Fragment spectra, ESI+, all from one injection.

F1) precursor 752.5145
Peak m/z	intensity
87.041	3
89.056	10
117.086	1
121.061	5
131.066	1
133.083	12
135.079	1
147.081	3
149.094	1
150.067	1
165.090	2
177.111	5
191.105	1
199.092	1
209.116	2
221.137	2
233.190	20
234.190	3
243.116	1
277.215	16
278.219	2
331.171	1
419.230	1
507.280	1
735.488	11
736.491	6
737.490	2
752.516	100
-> [M+NH4]+ of C38H70O13; a weak lead is CC(C)(C)CC(C)(C)c1ccc(OCCOCCOCCOCCOCCOCCOCCOCCOCCOCCOCCOCCO)cc1 or something close to it. Confidence 0.52. RT = 7.5 min.
Peak assignments: 135.079 C9H11O+ | 147.081 C10H11O+ | 149.094 C10H13O+ | 165.090 C10H13O2+ | 177.111 C8H17O4+ | 191.105 C12H15O2+ | 209.116 C12H17O3+ | 221.137 C10H21O5+ | 233.190 C16H25O+ | 243.116 C19H15+ | 277.215 C18H29O2+ | 331.171 C16H27O7+ | 419.230 C20H35O9+ | 507.280 C24H43O11+ | 735.488 C38H71O13+ (loss of NH3) | 752.516 C38H74NO13+ precursor
Structure candidates for C38H70O13 [M+NH4]+, most likely first: CC(C)(C)CC(C)(C)c1ccc(OCCOCCOCCOCCOCCOCCOCCOCCOCCOCCOCCOCCO)cc1, p=0.29 | CCCCCCCCc1ccc(OCCOCCOCCOCCOCCOCCOCCOCCOCCOCCOCCOCCO)cc1, p=0.12 | not listed, p=0.59

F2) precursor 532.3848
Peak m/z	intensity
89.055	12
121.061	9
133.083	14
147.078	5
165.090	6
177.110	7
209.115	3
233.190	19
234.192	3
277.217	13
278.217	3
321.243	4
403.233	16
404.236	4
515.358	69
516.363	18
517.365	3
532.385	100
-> [M+NH4]+ of C28H50O8, probably CC(C)(C)CC(C)(C)c1ccc(OCCOCCOCCOCCOCCOCCOCCO)cc1. Likely class: Benzene and substituted derivatives. Confidence 0.76. RT = 7.6 min.
Peak assignments: 165.090 C10H13O2+ | 209.115 C12H17O3+ | 233.190 C16H25O+ | 277.217 C18H29O2+ | 403.233 C20H35O8+ | 515.358 C28H51O8+ (loss of NH3) | 532.385 C28H54NO8+ precursor
Structure candidates for C28H50O8 [M+NH4]+, most likely first: CC(C)(C)CC(C)(C)c1ccc(OCCOCCOCCOCCOCCOCCOCCO)cc1, p=0.76 | CCCCCC(C)(C)c1ccc(OCCOCCOCCOCCOCCOCCOCCO)cc1, p=0.04 | not listed, p=0.20

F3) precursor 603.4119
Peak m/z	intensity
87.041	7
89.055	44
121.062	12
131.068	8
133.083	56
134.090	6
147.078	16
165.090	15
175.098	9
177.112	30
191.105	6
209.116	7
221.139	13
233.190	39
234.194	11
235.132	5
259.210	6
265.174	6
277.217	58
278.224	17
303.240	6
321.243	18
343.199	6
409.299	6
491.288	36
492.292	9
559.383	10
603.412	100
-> Composition C32H59O10+; not identified further. A better scan would help confirm this. RT = 7.6 min

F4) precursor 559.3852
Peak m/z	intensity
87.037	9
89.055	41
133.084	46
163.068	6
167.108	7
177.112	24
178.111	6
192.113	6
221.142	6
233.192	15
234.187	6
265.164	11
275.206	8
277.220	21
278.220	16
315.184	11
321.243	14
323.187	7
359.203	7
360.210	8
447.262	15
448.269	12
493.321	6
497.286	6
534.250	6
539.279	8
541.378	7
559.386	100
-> Ion formula probably C30H55O9+. A better scan would help confirm this. RT = 7.7 min

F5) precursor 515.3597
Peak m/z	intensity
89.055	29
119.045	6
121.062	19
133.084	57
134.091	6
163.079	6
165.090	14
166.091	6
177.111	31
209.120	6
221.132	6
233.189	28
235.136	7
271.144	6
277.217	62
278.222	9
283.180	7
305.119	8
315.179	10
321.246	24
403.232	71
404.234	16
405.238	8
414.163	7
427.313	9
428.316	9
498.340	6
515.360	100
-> Tentatively CC(C)(C)CC(C)(C)c1ccc(OCCOCCOCCOCCOCCOCCOCCO)cc1 (C28H50O8, [M+H]+). Likely class: Benzene and substituted derivatives. Confidence 0.58. RT = 7.6 min.
Peak assignments: 165.090 C10H13O2+ | 221.132 C17H17+ | 233.189 C16H25O+ | 277.217 C18H29O2+ | 305.119 C13H21O8+ | 315.179 C16H27O6+ | 403.232 C20H35O8+ | 515.360 C28H51O8+ precursor
Structure candidates for C28H50O8 [M+H]+, most likely first: CC(C)(C)CC(C)(C)c1ccc(OCCOCCOCCOCCOCCOCCOCCO)cc1, p=0.58 | not listed, p=0.42

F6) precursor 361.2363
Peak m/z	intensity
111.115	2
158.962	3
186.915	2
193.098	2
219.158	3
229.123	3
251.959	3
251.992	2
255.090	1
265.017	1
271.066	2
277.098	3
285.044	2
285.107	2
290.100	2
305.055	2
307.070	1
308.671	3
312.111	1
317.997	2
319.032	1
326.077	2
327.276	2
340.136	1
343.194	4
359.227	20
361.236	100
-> Ion formula probably C20H34NaO4+. A better scan would help confirm this. RT = 7.9 min

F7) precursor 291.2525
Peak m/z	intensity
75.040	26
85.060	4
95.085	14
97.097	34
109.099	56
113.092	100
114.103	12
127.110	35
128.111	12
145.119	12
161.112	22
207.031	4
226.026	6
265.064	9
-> Ion formula probably C16H35O4+. A better scan would help confirm this. Some main peaks are unassigned, so the spectrum may be mixed. RT = 7.8 min

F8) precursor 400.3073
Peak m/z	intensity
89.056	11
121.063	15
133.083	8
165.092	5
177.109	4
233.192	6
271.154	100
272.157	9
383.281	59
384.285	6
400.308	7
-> Tentatively Triton X-45(n=4), CC(C)(C)CC(C)(C)c1ccc(OCCOCCOCCOCCO)cc1 (C22H38O5, [M+NH4]+). Likely class: Benzene and substituted derivatives. Confidence 0.68. RT = 7.5 min.
Peak assignments: 165.092 C10H13O2+ | 271.154 C14H23O5+ | 383.281 C22H39O5+ (loss of NH3) | 400.308 C22H42NO5+ precursor
Structure candidates for C22H38O5 [M+NH4]+, most likely first: Triton X-45(n=4), CC(C)(C)CC(C)(C)c1ccc(OCCOCCOCCOCCO)cc1, p=0.68 | CCCCCC(C)(C)c1ccc(OCCOCCOCCOCCO)cc1, p=0.03 | not listed, p=0.29

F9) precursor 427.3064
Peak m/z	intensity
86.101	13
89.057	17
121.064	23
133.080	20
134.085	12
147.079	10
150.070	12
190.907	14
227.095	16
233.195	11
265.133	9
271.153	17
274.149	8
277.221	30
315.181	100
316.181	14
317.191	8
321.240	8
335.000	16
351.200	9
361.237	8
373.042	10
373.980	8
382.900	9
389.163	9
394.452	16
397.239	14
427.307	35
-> Composition C24H43O6+; not identified further. A better scan would help confirm this. Some main peaks are unassigned, so the spectrum may be mixed. RT = 7.9 min

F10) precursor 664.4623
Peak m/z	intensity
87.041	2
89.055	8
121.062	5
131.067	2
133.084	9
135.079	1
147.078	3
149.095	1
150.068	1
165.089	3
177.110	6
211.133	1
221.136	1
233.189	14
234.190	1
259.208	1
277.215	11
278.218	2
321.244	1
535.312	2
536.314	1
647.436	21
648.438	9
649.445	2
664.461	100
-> Tentatively Oxtoxynol-10, CC(C)(C)CC(C)(C)c1ccc(OCCOCCOCCOCCOCCOCCOCCOCCOCCOCCO)cc1 (C34H62O11, [M+NH4]+). Likely class: Benzene and substituted derivatives. Confidence 0.59. RT = 7.5 min.
Peak assignments: 135.079 C9H11O+ | 149.095 C10H13O+ | 165.089 C10H13O2+ | 177.110 C8H17O4+ | 211.133 C12H19O3+ | 221.136 C10H21O5+ | 233.189 C16H25O+ | 277.215 C18H29O2+ | 535.312 C26H47O11+ | 647.436 C34H63O11+ (loss of NH3) | 664.461 C34H66NO11+ precursor
Structure candidates for C34H62O11 [M+NH4]+, most likely first: Oxtoxynol-10, CC(C)(C)CC(C)(C)c1ccc(OCCOCCOCCOCCOCCOCCOCCOCCOCCOCCO)cc1, p=0.59 | CCCCCCCCc1ccc(OCCOCCOCCOCCOCCOCCOCCOCCOCCOCCO)cc1, p=0.10 | CCCCCC(C)(C)c1ccc(OCCOCCOCCOCCOCCOCCOCCOCCOCCOCCO)cc1, p=0.04 | not listed, p=0.27

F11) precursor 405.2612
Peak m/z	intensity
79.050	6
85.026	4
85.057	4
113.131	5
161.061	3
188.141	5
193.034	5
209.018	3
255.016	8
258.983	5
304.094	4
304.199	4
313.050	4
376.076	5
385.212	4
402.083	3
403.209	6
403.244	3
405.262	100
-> Composition C22H38NaO5+; not identified further. Another ion of the same compound would help confirm this. RT = 7.5 min

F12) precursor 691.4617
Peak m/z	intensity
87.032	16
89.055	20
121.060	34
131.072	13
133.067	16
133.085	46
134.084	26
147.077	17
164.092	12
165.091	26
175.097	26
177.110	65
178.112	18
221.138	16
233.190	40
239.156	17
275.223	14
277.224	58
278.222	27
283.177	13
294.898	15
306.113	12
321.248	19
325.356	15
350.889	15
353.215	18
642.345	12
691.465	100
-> Ion formula probably C36H67O12+. A better scan would help confirm this. RT = 7.8 min

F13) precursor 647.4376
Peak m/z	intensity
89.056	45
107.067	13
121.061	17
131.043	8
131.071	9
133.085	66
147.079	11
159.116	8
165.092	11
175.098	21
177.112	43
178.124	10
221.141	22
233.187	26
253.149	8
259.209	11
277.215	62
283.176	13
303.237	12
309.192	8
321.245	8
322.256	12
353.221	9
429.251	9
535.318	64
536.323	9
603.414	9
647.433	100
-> [M+H]+ of C34H62O11; a weak lead is Oxtoxynol-10, CC(C)(C)CC(C)(C)c1ccc(OCCOCCOCCOCCOCCOCCOCCOCCOCCOCCO)cc1 or something close to it. Confidence 0.51. RT = 7.6 min.
Peak assignments: 131.071 C6H11O3+ | 133.085 C6H13O3+ | 147.079 C10H11O+ | 159.116 C12H15+ | 165.092 C10H13O2+ | 175.098 C8H15O4+ | 177.112 C8H17O4+ | 233.187 C16H25O+ | 277.215 C18H29O2+ | 283.176 C12H27O7+ | 309.192 C14H29O7+ | 429.251 C22H37O8+ | 647.433 C34H63O11+ precursor
Structure candidates for C34H62O11 [M+H]+, most likely first: Oxtoxynol-10, CC(C)(C)CC(C)(C)c1ccc(OCCOCCOCCOCCOCCOCCOCCOCCOCCOCCO)cc1, p=0.31 | CC(C)(C)c1ccc(OCCOCCOCCOCCOCCOCCOCCOCCOCCOCCO)c(C(C)(C)C)c1, p=0.04 | CCCCCC(C)(C)c1ccc(OCCOCCOCCOCCOCCOCCOCCOCCOCCOCCO)cc1, p=0.03 | not listed, p=0.62

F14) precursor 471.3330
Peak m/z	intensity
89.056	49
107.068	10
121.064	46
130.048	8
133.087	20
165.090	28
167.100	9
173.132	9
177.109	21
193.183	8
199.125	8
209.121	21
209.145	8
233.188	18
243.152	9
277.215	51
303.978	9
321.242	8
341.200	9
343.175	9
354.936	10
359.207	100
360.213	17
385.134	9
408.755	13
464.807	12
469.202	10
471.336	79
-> By mass alone: 173.132 C13H17+, 107.068 C4H11O3+. RT = 7.7 min

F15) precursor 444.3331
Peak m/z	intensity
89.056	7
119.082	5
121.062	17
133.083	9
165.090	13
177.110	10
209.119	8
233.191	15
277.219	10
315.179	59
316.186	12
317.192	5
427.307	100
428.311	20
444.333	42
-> [M+NH4]+ of C24H42O6, probably CC(C)(C)CC(C)(C)c1ccc(OCCOCCOCCOCCOCCO)cc1. Likely class: Benzene and substituted derivatives. Confidence 0.74. RT = 7.6 min.
Peak assignments: 165.090 C10H13O2+ | 233.191 C16H25O+ | 315.179 C16H27O6+ | 427.307 C24H43O6+ (loss of NH3) | 444.333 C24H46NO6+ precursor
Structure candidates for C24H42O6 [M+NH4]+, most likely first: CC(C)(C)CC(C)(C)c1ccc(OCCOCCOCCOCCOCCO)cc1, p=0.74 | CCCCCC(C)(C)c1ccc(OCCOCCOCCOCCOCCO)cc1, p=0.05 | not listed, p=0.21

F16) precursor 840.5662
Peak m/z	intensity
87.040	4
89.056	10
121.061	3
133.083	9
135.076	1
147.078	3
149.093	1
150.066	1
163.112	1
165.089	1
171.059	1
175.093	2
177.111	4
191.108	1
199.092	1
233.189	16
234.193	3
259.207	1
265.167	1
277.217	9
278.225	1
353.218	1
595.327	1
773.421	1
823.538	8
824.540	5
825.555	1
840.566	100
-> Ion formula probably C42H82NO15+. Confidence 0.74. RT = 7.5 min.
Peak assignments: 147.078 C10H11O+ | 163.112 C11H15O+ | 177.111 C8H17O4+ | 233.189 C16H25O+ | 277.217 C18H29O2+ | 353.218 C16H33O8+ | 595.327 C28H51O13+ | 823.538 C42H79O15+ (loss of NH3) | 824.540 C41H78NO15+ (loss of CH4) | 840.566 C42H82NO15+ precursor

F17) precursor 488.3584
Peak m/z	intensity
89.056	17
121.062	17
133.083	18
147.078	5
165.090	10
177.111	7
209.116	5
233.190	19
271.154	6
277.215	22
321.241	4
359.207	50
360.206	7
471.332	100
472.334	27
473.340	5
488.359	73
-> [M+NH4]+ of C26H46O7, probably CC(C)(C)CC(C)(C)c1ccc(OCCOCCOCCOCCOCCOCCO)cc1. Likely class: Benzene and substituted derivatives. Confidence 0.76. RT = 7.6 min.
Peak assignments: 165.090 C10H13O2+ | 209.116 C12H17O3+ | 233.190 C16H25O+ | 271.154 C14H23O5+ | 359.207 C18H31O7+ | 471.332 C26H47O7+ (loss of NH3) | 488.359 C26H50NO7+ precursor
Structure candidates for C26H46O7 [M+NH4]+, most likely first: CC(C)(C)CC(C)(C)c1ccc(OCCOCCOCCOCCOCCOCCO)cc1, p=0.76 | not listed, p=0.24

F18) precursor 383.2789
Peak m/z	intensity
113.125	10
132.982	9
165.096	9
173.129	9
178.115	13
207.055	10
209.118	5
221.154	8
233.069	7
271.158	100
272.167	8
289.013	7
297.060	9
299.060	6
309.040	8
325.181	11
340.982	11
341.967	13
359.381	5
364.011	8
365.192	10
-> Composition C22H39O5+; not identified further. A better scan would help confirm this. Some main peaks are unassigned, so the spectrum may be mixed. RT = 7.9 min

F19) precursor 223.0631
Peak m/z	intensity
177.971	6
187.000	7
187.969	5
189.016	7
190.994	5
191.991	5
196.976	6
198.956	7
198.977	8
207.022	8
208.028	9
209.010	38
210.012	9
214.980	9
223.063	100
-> Likely siloxane background ion. A better scan would help confirm this. Confidence 0.93. RT = 8.0 min

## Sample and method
Organism: Citrus sinensis
Mass spectrometer: maXis 4G
Extract: ethanol (100%)
Material: leaf
Data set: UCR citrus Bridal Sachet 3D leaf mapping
Keywords: citrus, orange, HLB, greening, leaf
